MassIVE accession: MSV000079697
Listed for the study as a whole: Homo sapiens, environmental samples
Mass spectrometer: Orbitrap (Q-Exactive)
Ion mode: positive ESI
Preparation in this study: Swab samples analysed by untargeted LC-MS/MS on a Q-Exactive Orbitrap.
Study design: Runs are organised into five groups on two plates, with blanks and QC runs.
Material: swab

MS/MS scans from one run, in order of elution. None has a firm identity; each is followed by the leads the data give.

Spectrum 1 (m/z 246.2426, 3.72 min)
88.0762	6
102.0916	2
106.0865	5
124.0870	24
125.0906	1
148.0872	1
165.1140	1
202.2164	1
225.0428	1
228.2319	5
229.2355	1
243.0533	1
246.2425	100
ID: Ion formula C14H32NO2+; adduct and structure open.

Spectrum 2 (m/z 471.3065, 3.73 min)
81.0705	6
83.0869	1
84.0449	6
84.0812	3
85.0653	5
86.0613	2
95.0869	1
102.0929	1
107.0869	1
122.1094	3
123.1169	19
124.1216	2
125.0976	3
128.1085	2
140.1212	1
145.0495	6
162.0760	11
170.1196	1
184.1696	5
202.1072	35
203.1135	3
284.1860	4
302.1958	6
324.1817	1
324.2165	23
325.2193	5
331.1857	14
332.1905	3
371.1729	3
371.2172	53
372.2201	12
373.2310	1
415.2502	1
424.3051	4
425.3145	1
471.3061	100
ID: Best ion formula, uncertain: C24H43N2O7+.

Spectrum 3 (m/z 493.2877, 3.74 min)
84.0821	7
184.1695	100	C11H22NO+
185.1728	13
220.9373	2
493.2855	17	precursor
ID: Best ion formula, uncertain: C24H42N2NaO7+. A better scan would help confirm this. (p = 0.70)
